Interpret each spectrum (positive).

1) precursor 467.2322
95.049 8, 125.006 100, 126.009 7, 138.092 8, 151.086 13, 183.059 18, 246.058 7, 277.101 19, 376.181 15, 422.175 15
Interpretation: Mass differences fit C2H7N to 422.175. Small ions: 151.086 C8H11N2O+, 138.092 C8H12NO+, 95.049 C6H7O+. Ranked ion formulas (unconfirmed): C22H35N4O5S+ (80% of fragment height). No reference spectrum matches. Elutes at 3.5 min.

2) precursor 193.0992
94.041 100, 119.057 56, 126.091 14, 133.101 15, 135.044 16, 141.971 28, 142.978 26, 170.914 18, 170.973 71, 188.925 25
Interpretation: Small ions: 126.091 C7H12NO+. No confident formula. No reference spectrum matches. Elutes at 1.1 min.

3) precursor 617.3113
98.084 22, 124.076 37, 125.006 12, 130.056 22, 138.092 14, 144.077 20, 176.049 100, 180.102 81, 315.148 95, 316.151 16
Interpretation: Small ions: 144.077 C5H10N3O2+, 138.092 C8H12NO+, 124.076 C7H10NO+. No confident formula. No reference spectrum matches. Elutes at 3.1 min.

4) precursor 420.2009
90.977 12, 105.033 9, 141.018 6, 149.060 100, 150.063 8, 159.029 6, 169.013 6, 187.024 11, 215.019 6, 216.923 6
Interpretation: [M+NH4]+ of C22H26O7, probably 2-[2-[2-(2-benzoyloxyethoxy)ethoxy]ethoxy]ethyl benzoate, O=C(OCCOCCOCCOCCOC(=O)c1ccccc1)c1ccccc1. Class: Benzene and substituted derivatives. Confidence 0.72. Elutes at 5.0 min.
Peak assignments: 215.019 = C8H7O7+; 187.024 = C7H7O6+; 169.013 = C7H5O5+; 159.029 = C6H7O5+; 149.060 = C9H9O2+; 141.018 = C6H5O4+; 105.033 = C7H5O+ benzoyl
Candidates for C22H26O7 [M+NH4]+, with the chance of each: 2-[2-[2-(2-benzoyloxyethoxy)ethoxy]ethoxy]ethyl benzoate, O=C(OCCOCCOCCOCCOC(=O)c1ccccc1)c1ccccc1 (0.72); something else (0.28)

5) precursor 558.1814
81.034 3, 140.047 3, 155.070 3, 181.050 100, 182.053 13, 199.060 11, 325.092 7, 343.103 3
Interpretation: Tentatively COc1cc(C(=O)OCC2OC(OC(=O)c3cc(OC)c(O)c(OC)c3)C(O)C(O)C2O)cc(OC)c1O or a related isomer (C24H28O14, [M+NH4]+). Class: Tannins. Confidence 0.52. Elutes at 2.7 min.
Peak assignments: 325.092 = C15H17O8+; 199.060 = C9H11O5+; 181.050 = C9H9O4+
Candidates for C24H28O14 [M+NH4]+, with the chance of each: COc1cc(C(=O)OCC2OC(Oc3c(OC)cc(C(=O)O)cc3OC)C(O)C(O)C2O)cc(OC)c1O (0.30); COc1cc(C(=O)OCC2OC(OC(=O)c3cc(OC)c(O)c(OC)c3)C(O)C(O)C2O)cc(OC)c1O (0.30); something else (0.40)

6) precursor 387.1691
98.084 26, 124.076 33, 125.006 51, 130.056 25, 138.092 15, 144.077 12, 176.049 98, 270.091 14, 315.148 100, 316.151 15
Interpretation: Small ions: 144.077 C5H10N3O2+, 138.092 C8H12NO+, 124.076 C7H10NO+. Ranked ion formulas (unconfirmed): C16H27N4O5S+ (88% of fragment height). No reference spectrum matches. Elutes at 1.2 min.

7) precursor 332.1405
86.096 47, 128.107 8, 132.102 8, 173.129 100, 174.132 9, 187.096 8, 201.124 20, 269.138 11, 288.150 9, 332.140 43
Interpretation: Ion C17H19FN3O3+, likely [M+H]+ of C17H18FN3O3; structure open. Elutes at 2.5 min.

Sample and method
Organism or sample type: Homo sapiens
Mass spectrometer: Q Exactive
Material: stool
Clinical group: schizophrenia
Method: positive mode, Q Exactive
Title: Schizophrenia and aging study
